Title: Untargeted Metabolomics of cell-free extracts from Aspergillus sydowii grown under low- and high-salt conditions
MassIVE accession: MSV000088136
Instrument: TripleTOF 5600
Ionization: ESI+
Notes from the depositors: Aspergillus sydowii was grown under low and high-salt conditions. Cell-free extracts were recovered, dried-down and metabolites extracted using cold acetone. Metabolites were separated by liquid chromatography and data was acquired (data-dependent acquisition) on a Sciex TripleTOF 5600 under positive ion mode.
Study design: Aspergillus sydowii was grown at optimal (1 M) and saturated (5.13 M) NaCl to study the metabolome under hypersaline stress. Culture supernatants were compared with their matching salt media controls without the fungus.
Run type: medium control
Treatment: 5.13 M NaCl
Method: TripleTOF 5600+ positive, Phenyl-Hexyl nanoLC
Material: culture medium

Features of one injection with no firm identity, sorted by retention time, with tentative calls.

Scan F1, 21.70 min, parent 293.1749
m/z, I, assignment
153.054, 3, 
181.050, 14, C9H9O4+
191.107, 3, 
209.116, 16, C12H17O3+ loss of C5H8O
217.143, 2, 
219.103, 6, C13H15O3+ loss of C4H10O
237.112, 100, C13H17O4+ loss of C4H8
265.177, 2, 
275.205, 3, 
293.176, 72, C17H25O4+ (precursor)
Call: C17H25O4+; most likely C17H24O4 as [M+H]+. No structure assigned. This scan alone may not settle the call.

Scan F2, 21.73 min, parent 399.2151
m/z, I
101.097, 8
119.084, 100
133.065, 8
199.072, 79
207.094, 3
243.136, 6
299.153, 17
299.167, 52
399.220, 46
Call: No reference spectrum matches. Formula: undetermined.

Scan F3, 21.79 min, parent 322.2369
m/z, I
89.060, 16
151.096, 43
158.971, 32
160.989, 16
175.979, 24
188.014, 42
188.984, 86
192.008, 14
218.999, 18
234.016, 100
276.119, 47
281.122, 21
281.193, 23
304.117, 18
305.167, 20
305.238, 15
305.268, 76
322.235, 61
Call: Ion formula probably C19H32NO3+. This scan alone may not settle the call. Much of the strong signal is not assigned to this ion.

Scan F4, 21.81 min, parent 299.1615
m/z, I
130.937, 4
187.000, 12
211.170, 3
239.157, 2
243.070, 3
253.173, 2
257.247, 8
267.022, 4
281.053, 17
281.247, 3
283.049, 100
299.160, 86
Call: Ion formula probably C17H24NaO3+. This ion alone may not settle the call. Much of the strong signal is not assigned to this ion.

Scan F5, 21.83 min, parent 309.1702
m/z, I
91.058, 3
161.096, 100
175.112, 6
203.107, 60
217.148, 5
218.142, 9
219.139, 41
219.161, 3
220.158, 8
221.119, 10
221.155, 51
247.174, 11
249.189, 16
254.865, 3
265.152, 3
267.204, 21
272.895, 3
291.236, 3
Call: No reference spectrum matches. Tentative formulas, best first: C18H21N4O+, score 0.55; C17H25O5+, score 0.44. If right, neutral C18H20N4O, [M+H]+. If C18H21N4O+: fragment formulas: 175.112 C12H15O+, 161.096 C11H13O+.

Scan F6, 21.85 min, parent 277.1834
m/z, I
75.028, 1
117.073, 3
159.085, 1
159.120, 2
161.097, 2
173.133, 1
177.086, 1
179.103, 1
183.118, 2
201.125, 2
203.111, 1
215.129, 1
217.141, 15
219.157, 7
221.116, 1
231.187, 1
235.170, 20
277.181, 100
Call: Ion formula probably C17H25O3+.

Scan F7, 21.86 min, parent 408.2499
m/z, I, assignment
57.073, 2, 
222.122, 6, 
223.108, 3, C11H15N2O3+
270.109, 3, C11H16N3O5+
306.180, 22, C16H24N3O3+
307.168, 1, 
324.192, 12, C16H26N3O4+ loss of C5H8O
362.185, 1, 
372.204, 2, 
372.234, 23, 
390.240, 53, C21H32N3O4+ loss of H2O
408.248, 100, C21H34N3O5+ (precursor)
Call: Ion formula probably C21H34N3O5+.

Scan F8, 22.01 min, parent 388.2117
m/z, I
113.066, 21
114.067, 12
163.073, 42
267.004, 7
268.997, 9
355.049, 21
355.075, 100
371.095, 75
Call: Likely siloxane background ion. This scan alone may not settle the call.

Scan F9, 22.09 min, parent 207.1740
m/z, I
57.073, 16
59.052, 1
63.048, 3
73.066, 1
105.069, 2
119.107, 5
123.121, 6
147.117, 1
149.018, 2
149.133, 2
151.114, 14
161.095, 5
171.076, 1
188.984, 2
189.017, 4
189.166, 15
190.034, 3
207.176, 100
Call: Ion formula probably C14H23O+. This scan alone may not settle the call.

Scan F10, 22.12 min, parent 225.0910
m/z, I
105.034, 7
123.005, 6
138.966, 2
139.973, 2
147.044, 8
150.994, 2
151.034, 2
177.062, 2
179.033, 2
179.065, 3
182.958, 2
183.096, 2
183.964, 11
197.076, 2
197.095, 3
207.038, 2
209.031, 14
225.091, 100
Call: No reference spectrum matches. Formula: undetermined. Neutral losses: CO to 197.095, C6H6 to 147.044.

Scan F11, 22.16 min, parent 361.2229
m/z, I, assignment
105.033, 5, C7H5O+
106.038, 3, 
111.009, 2, 
129.019, 36, C5H5O4+
139.002, 4, 
157.014, 4, C6H5O5+
163.074, 72, C10H11O2+
164.080, 72, 
185.080, 100, C9H13O4+
213.965, 3, 
259.154, 19, C13H23O5+
273.188, 3, 
315.203, 5, 
343.264, 2, 
Call: Tentatively Tributyl citrate, CCCCOC(=O)CC(O)(CC(=O)OCCCC)C(=O)OCCCC (C18H32O7, [M+H]+).
Possible structures for C18H32O7 [M+H]+ (probability): Tributyl citrate, CCCCOC(=O)CC(O)(CC(=O)OCCCC)C(=O)OCCCC, p=0.50 | tris(2-methylpropyl) 2-hydroxypropane-1,2,3-tricarboxylate, CC(C)COC(=O)CC(O)(CC(=O)OCC(C)C)C(=O)OCC(C)C, p=0.10 | dibutyl 2-(1-butylperoxyethenyl)-2-hydroxybutanedioate, C=C(OOCCCC)C(O)(CC(=O)OCCCC)C(=O)OCCCC, p=0.10 | CCCCOC(=O)CC(O)(CC(=O)OCC(C)C)C(=O)OCC(C)C, p=0.04 | CCCCOC(=O)CC(O)(CC(=O)OCC(C)C)C(=O)OCCCC, p=0.03 | not listed, p=0.23

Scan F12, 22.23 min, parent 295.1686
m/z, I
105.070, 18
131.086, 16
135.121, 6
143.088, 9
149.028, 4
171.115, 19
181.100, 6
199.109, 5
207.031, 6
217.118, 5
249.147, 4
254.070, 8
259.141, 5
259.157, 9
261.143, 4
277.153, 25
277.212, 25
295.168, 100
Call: Ion formula probably C20H23O2+.

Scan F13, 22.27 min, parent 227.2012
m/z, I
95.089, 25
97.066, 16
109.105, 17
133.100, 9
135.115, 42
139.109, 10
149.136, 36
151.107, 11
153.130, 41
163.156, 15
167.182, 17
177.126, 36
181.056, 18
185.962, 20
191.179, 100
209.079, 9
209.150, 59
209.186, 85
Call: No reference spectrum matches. Formula: undetermined. Neutral losses: 2 H2O to 191.179.

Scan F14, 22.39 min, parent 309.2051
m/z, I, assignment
117.093, 4, 
161.095, 5, C11H13O+
165.091, 18, C10H13O2+
175.149, 7, C13H19+
193.159, 19, C13H21O+
203.103, 6, 
221.081, 8, 
221.154, 93, C14H21O2+ loss of C4H8O2
249.175, 3, 
251.171, 5, 
254.871, 16, 
258.870, 3, 
263.137, 4, 
268.036, 5, 
272.878, 16, 
290.896, 4, 
291.225, 3, 
309.204, 100, C18H29O4+ (precursor)
Call: Ion formula probably C18H29O4+.

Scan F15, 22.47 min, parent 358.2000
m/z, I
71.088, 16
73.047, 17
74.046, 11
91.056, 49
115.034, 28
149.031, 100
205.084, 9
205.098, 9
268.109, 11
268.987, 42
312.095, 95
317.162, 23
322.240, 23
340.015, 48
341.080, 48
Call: Ion formula probably C21H28NO4+. This scan alone may not settle the call.

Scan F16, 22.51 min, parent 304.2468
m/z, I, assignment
69.072, 12, 
111.117, 78, C8H15+
199.170, 100, C12H23O2+
212.852, 4, 
235.119, 4, 
267.894, 5, 
287.224, 10, C16H31O4+ loss of NH3
Call: [M+NH4]+ of C16H30O4, probably 2,2,4-Trimethyl-1,3-pentadienol diisobutyrate, CC(C)C(=O)OCC(C)(C)C(OC(=O)C(C)C)C(C)C. Class: Carboxylic acids and derivatives.
Possible structures for C16H30O4 [M+NH4]+ (probability): 2,2,4-Trimethyl-1,3-pentadienol diisobutyrate, CC(C)C(=O)OCC(C)(C)C(OC(=O)C(C)C)C(C)C, p=0.88 | not listed, p=0.12

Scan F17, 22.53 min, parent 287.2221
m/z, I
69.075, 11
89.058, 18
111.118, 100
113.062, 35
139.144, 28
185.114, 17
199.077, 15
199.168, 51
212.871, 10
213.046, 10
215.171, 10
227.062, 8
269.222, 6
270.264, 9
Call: C16H31O4+; most likely C16H30O4 as [M+H]+. No structure assigned.

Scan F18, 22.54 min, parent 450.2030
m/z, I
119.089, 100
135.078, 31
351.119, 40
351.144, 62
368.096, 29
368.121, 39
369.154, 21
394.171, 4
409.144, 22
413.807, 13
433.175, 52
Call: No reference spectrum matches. Formula: undetermined. Neutral losses: NH3 to 433.175.

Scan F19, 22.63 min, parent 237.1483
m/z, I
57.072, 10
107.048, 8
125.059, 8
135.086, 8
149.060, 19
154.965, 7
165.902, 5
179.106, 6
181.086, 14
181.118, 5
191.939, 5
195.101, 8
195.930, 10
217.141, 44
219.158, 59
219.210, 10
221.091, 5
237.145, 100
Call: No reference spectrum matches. Formula: undetermined. Neutral losses: HF to 217.141, C3H6 to 195.101, C4H8 to 181.086.

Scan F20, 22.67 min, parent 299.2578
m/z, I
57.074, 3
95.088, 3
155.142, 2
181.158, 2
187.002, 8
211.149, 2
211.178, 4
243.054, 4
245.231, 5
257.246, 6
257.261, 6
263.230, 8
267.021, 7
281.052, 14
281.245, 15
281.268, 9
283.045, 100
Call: Ion formula probably C18H35O3+. This scan alone may not settle the call. Much of the strong signal is not assigned to this ion.

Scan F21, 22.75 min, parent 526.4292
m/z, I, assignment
89.061, 10, 
133.086, 35, 
177.113, 20, 
221.136, 7, 
239.146, 4, 
265.167, 3, 
283.185, 4, 
327.201, 100, C14H31O8+
351.130, 17, 
369.137, 3, 
439.181, 14, 
457.181, 3, 
509.402, 3, 
526.426, 2, C27H60NO8+ (precursor)
Call: C27H60NO8+; most likely C27H56O8 as [M+NH4]+. No structure assigned. Class: Organooxygen compounds.

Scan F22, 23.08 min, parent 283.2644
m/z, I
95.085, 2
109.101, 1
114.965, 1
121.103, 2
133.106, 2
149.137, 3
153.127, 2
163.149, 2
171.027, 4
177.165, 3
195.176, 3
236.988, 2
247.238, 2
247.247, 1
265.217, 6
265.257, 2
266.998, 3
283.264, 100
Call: Ion formula probably C18H35O2+.

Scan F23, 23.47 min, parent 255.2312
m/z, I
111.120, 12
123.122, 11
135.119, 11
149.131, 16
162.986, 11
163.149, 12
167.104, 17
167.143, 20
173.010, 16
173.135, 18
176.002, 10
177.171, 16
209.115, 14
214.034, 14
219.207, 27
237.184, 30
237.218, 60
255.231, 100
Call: The ion is C16H31O2+.

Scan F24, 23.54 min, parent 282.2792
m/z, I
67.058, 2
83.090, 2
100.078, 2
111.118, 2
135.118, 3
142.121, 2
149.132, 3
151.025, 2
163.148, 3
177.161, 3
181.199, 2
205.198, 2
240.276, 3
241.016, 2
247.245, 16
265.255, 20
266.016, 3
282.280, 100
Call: The ion is C18H36NO+.

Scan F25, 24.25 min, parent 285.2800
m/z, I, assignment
57.072, 4, 
71.089, 6, 
85.105, 3, 
97.105, 4, 
103.077, 3, 
123.111, 3, 
145.122, 8, C8H17O2+
159.135, 9, 
197.160, 5, 
215.203, 3, 
239.158, 5, 
239.236, 7, C16H31O+ loss of C2H6O
249.186, 6, 
249.239, 5, 
257.248, 100, C16H33O2+ loss of C2H4
267.191, 6, 
275.269, 4, 
285.280, 55, C18H37O2+ (precursor)
Call: Likely ethyl hexadecanoate, CCCCCCCCCCCCCCCC(=O)OCC or a close isomer (C18H36O2, [M+H]+). Class: Fatty Acyls.
Possible structures for C18H36O2 [M+H]+ (probability): ethyl hexadecanoate, CCCCCCCCCCCCCCCC(=O)OCC, p=0.35 | stearic acid, CCCCCCCCCCCCCCCCCC(=O)O, p=0.06 | not listed, p=0.59
